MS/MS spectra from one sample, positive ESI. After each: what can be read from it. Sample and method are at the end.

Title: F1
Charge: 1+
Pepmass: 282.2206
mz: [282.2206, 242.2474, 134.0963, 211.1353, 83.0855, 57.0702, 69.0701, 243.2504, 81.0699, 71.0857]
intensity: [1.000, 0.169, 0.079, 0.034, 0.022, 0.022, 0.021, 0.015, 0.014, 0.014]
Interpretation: Low-mass fragments fit 134.0963 C9H12N+, 83.0855 C6H11+, 81.0699 C6H9+, 71.0857 C5H11+, 69.0701 C5H9+, 57.0702 C4H9+. tR 339 s.

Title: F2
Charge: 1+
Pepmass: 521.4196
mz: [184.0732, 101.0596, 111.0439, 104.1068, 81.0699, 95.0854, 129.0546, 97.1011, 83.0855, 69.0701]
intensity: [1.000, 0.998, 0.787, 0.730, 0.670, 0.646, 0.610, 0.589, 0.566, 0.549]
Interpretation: Low-mass fragments fit 104.1068 C5H14NO+, 97.1011 C7H13+, 95.0854 C7H11+, 83.0855 C6H11+, 81.0699 C6H9+, 69.0701 C5H9+. Often a marker: 104.1068 (choline); isomers are possible. tR 339 s.

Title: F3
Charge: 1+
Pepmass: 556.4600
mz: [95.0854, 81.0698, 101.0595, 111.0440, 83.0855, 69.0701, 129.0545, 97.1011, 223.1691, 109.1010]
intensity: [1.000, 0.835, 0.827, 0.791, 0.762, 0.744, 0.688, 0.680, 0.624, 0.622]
annotation: ["C7H11+", "C6H9+", "C5H9O2+", "C6H7O2+", "C6H11+", "C5H9+", "C6H9O3+", "C7H13+", "C14H23O2+", "C8H13+"]
Interpretation: Tentative composition C32H62NO6+. tR 340 s.

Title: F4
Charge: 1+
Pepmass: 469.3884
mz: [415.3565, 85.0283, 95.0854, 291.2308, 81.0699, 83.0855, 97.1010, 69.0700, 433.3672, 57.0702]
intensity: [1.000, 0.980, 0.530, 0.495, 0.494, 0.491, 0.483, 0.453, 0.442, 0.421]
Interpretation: Neutral losses: 2 H2O to 433.3672, 3 H2O to 415.3565. Candidate ion formulas, none certain: C28H53O5+ (score 0.63, explains 89%). Top candidate: [M+H]+ of C28H52O5. If C28H53O5+: fragment formulas: 433.3672 C28H49O3+, 415.3565 C28H47O2+, 97.1010 C7H13+, 95.0854 C7H11+, 85.0283 C4H5O2+, 83.0855 C6H11+, 81.0699 C6H9+, 69.0700 C5H9+, 57.0702 C4H9+. tR 340 s.

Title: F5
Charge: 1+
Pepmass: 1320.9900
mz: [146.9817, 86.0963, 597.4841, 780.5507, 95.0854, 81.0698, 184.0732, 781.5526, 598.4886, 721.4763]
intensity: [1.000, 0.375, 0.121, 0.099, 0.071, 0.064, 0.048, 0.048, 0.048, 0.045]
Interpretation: Low-mass fragments fit 95.0854 C7H11+, 86.0963 C5H12N+, 81.0698 C6H9+. tR 341 s.

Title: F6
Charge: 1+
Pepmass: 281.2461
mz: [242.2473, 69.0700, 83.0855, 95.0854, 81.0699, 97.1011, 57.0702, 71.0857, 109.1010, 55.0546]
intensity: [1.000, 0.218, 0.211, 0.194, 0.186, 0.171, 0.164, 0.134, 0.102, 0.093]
annotation: [null, "C5H9+", "C6H11+", "C7H11+", "C6H9+", "C7H13+", "C4H9+", "C5H11+", "C8H13+", "C4H7+"]
Interpretation: Composition C18H33O2+; not identified further. tR 342 s.

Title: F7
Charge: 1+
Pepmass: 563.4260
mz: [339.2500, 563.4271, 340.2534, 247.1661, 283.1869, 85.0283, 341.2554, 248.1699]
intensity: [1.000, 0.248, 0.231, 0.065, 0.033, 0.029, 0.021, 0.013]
annotation: ["C18H36NaO4+", "C32H60NaO6+ (precursor)", null, "C14H24NaO2+", null, null, null, null]
Interpretation: Tentative composition C32H60NaO6+. tR 342 s.

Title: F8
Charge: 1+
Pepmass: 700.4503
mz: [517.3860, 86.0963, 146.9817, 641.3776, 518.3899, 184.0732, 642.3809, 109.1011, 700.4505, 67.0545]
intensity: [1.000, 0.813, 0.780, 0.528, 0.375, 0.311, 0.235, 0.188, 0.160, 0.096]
annotation: [null, "C5H12N+", "C2H5NaO4P+", "C32H59NaO9P+", null, null, null, "C8H13+", "C35H68NNaO9P+ (precursor)", "C5H7+"]
Interpretation: Likely the lipid PC 27:1;O (C35H68NO9P, [M+Na]+). tR 342 s.

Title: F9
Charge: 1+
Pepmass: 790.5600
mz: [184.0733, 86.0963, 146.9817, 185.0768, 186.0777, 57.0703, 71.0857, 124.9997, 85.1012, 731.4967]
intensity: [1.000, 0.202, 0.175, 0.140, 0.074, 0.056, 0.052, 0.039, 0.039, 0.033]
annotation: ["C5H15NO4P+", "C5H12N+", null, null, null, "C4H9+", "C5H11+", null, null, null]
Interpretation: Ion C42H81NO10P+, likely [M+H]+ of C42H80NO10P; structure open. Class: Glycerophospholipids. A better scan would help confirm this. tR 343 s.

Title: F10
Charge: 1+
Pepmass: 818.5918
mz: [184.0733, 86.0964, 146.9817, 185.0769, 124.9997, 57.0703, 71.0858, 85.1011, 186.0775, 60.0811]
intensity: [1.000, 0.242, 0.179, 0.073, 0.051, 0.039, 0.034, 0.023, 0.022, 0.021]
annotation: ["C5H15NO4P+", "C5H12N+", null, null, "C2H6O4P+", null, null, null, null, null]
Interpretation: Tentatively the lipid PC 36:2;O2 (C44H84NO10P, [M+H]+). tR 343 s.

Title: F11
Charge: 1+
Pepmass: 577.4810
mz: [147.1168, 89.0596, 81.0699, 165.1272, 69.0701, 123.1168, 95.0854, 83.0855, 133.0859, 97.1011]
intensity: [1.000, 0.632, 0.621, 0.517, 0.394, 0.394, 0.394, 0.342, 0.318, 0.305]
annotation: ["C11H15+", null, "C6H9+", "C11H17O+", "C5H9+", "C9H15+", "C7H11+", "C6H11+", null, "C7H13+"]
Interpretation: Tentatively the lipid FA 36:3;O4 (C36H66O6, [M+H-H2O]+). A better scan would help confirm this. tR 343 s.

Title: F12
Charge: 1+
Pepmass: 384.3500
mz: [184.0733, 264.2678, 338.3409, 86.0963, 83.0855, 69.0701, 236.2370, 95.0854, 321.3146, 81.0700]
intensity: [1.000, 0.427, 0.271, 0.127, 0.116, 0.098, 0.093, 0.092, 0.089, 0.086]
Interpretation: Low-mass fragments fit 95.0854 C7H11+, 86.0963 C5H12N+, 83.0855 C6H11+, 81.0700 C6H9+, 69.0701 C5H9+. tR 343 s.

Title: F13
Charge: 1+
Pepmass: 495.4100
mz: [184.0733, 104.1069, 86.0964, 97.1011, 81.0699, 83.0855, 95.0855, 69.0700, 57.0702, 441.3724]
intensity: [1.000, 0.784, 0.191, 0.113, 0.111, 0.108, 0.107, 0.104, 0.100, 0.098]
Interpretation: Low-mass fragments fit 104.1069 C5H14NO+, 97.1011 C7H13+, 95.0855 C7H11+, 86.0964 C5H12N+, 83.0855 C6H11+, 81.0699 C6H9+, 69.0700 C5H9+, 57.0702 C4H9+. Often a marker: 104.1069 (choline); isomers are possible. tR 344 s.

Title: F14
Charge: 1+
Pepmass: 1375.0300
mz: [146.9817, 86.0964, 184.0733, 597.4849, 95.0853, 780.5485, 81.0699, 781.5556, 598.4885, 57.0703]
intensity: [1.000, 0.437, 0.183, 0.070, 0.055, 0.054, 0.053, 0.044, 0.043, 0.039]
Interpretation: Low-mass fragments fit 95.0853 C7H11+, 86.0964 C5H12N+, 81.0699 C6H9+. tR 344 s.

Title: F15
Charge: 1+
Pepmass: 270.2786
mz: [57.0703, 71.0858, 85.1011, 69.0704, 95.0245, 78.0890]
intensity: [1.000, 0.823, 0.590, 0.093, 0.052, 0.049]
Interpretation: Candidate ion formulas, none certain: C17H36NO+ (score 0.87, explains 87%). Top candidate: [M+H]+ of C17H35NO. If C17H36NO+: fragments: 85.1011 C6H13+, 71.0858 C5H11+, 69.0704 C5H9+, 57.0703 C4H9+. tR 344 s.

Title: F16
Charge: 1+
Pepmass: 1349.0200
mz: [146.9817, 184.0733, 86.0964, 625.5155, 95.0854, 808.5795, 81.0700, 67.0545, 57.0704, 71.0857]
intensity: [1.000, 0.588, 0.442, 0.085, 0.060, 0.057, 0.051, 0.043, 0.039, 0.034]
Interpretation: Low-mass fragments fit 95.0854 C7H11+, 86.0964 C5H12N+, 81.0700 C6H9+. tR 344 s.

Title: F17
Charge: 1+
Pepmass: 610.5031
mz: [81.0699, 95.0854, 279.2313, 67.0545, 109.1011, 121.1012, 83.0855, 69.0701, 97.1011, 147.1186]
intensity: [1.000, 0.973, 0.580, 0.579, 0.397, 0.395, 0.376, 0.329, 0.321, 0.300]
annotation: ["C6H9+", "C7H11+", "C18H31O2+", "C5H7+", "C8H13+", "C9H13+", "C6H11+", "C5H9+", "C7H13+", null]
Interpretation: Tentatively the lipid FA 36:4;O4 (C36H64O6, [M+NH4]+). tR 345 s.

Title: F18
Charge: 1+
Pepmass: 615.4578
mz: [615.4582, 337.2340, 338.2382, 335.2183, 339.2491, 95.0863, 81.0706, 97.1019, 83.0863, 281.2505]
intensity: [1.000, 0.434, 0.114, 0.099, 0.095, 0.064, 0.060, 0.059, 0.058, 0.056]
annotation: ["C36H64NaO6+ (precursor)", "C18H34NaO4+", null, "C18H32NaO4+", "C18H36NaO4+", "C7H11+", "C6H9+", "C7H13+", "C6H11+", null]
Interpretation: Ion C36H64NaO6+, likely [M+Na]+ of C36H64O6; structure open. This ion alone may not settle the call. tR 345 s.

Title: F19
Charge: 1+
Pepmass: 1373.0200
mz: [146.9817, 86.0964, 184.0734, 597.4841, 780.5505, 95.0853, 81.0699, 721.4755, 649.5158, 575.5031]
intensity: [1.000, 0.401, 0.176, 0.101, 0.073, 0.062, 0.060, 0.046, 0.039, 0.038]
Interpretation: Low-mass fragments fit 95.0853 C7H11+, 86.0964 C5H12N+, 81.0699 C6H9+. tR 346 s.

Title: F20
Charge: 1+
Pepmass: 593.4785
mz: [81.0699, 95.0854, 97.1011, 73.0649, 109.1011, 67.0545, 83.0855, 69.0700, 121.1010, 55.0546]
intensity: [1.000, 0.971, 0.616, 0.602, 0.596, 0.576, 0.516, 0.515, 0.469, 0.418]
annotation: ["C6H9+", "C7H11+", "C7H13+", "C4H9O+", "C8H13+", "C5H7+", "C6H11+", "C5H9+", "C9H13+", "C4H7+"]
Interpretation: Tentative composition C36H65O6+. A better scan would help confirm this. tR 346 s.

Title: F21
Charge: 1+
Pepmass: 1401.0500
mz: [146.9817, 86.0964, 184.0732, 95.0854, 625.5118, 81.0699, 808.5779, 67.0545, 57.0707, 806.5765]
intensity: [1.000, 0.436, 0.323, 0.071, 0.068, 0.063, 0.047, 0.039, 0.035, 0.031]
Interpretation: Low-mass fragments fit 95.0854 C7H11+, 86.0964 C5H12N+, 81.0699 C6H9+. tR 347 s.

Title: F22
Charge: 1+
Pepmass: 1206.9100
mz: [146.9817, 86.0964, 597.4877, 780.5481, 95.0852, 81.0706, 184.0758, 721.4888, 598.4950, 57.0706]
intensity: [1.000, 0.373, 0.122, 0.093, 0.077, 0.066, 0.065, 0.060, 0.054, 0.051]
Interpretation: Tentative composition C62H128NO20+. This ion alone may not settle the call. Much of the strong signal is not assigned to this ion. tR 347 s.

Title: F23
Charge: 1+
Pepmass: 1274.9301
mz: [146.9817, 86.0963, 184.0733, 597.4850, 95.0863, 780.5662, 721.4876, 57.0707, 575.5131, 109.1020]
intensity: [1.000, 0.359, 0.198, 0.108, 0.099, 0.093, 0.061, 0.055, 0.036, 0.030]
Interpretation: Low-mass fragments fit 95.0863 C7H11+, 86.0963 C5H12N+, 57.0707 C4H9+. tR 347 s.

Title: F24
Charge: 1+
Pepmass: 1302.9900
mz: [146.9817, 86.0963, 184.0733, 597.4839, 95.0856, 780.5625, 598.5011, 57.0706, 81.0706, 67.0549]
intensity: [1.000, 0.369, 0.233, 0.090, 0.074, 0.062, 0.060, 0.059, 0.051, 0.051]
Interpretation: Low-mass fragments fit 95.0856 C7H11+, 86.0963 C5H12N+, 81.0706 C6H9+, 67.0549 C5H7+, 57.0706 C4H9+. tR 348 s.

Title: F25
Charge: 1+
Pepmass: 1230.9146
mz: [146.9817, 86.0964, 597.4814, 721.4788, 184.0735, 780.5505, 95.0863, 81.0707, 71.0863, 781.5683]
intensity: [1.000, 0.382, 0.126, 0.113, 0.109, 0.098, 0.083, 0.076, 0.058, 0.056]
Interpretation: Low-mass fragments fit 95.0863 C7H11+, 86.0964 C5H12N+, 81.0707 C6H9+, 71.0863 C5H11+. tR 349 s.

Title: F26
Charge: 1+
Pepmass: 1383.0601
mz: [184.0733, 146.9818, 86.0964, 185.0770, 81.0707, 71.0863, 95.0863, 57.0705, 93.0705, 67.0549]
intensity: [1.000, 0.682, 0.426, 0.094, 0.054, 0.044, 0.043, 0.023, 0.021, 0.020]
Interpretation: Low-mass fragments fit 86.0964 C5H12N+, 81.0707 C6H9+. tR 349 s.

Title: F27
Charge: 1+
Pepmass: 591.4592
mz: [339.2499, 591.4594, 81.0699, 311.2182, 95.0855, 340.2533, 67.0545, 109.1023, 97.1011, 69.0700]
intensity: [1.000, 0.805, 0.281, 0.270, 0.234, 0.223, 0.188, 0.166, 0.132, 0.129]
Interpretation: Tentative composition C36H63O6+. A better scan would help confirm this. tR 350 s.

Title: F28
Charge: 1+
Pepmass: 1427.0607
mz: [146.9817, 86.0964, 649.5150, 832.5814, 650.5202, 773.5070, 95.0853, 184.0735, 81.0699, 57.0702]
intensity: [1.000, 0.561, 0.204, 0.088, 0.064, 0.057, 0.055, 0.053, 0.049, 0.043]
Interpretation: Low-mass fragments fit 95.0853 C7H11+, 86.0964 C5H12N+. tR 350 s.

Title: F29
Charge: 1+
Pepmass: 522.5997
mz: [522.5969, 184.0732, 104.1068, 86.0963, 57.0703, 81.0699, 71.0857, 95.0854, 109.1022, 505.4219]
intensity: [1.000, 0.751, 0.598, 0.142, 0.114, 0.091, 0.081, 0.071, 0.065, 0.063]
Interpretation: Low-mass fragments fit 104.1068 C5H14NO+, 95.0854 C7H11+, 86.0963 C5H12N+, 81.0699 C6H9+, 71.0857 C5H11+, 57.0703 C4H9+. Often a marker: 104.1068 (choline); isomers are possible. tR 350 s.

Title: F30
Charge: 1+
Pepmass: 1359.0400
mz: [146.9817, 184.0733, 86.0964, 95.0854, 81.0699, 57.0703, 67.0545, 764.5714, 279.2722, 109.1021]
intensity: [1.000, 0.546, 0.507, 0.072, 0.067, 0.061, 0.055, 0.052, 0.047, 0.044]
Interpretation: Low-mass fragments fit 95.0854 C7H11+, 86.0964 C5H12N+, 81.0699 C6H9+, 67.0545 C5H7+, 57.0703 C4H9+. tR 350 s.

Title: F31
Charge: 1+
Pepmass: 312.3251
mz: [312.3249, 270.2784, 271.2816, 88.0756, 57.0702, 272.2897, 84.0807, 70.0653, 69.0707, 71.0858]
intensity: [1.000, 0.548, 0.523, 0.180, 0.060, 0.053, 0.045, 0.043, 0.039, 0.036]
annotation: ["C20H42NO+ (precursor)", "C17H36NO+", null, "C4H10NO+", "C4H9+", null, "C5H10N+", "C4H8N+", "C5H9+", "C5H11+"]
Interpretation: Tentative composition C20H42NO+. tR 350 s.

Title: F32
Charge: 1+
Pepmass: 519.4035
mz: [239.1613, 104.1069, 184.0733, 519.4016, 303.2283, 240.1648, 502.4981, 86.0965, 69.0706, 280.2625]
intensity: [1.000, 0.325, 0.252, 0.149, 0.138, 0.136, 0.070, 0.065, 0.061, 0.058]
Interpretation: Low-mass fragments fit 104.1069 C5H14NO+, 86.0965 C5H12N+, 69.0706 C5H9+. Often a marker: 104.1069 (choline); isomers are possible. tR 351 s.

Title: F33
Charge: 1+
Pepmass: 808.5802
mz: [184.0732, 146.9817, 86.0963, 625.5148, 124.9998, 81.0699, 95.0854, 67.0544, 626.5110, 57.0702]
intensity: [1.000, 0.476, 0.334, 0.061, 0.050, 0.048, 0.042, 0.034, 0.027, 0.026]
annotation: [null, "C2H5NaO4P+", "C5H12N+", null, null, "C6H9+", "C7H11+", null, null, null]
Interpretation: Tentative composition C44H84NNaO8P+. tR 351 s.

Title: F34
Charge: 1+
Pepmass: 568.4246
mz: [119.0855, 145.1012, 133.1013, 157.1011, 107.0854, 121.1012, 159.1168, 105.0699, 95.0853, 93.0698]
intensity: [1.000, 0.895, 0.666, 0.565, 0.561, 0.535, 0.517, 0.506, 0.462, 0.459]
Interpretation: Low-mass fragments fit 159.1168 C12H15+, 157.1011 C12H13+, 145.1012 C11H13+, 133.1013 C10H13+, 121.1012 C9H13+, 119.0855 C9H11+, 107.0854 C8H11+, 105.0699 C8H9+, 95.0853 C7H11+, 93.0698 C7H9+. tR 352 s.

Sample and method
Organism: Homo sapiens
Acquired on: Q Exactive
Preparation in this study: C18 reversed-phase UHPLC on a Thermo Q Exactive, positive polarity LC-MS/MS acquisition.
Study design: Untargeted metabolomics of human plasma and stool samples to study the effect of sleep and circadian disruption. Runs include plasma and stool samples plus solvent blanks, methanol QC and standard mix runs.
Method: C18 RP-UHPLC, positive mode, Q Exactive
Material: blood plasma
Dataset: ONR HumanStudy
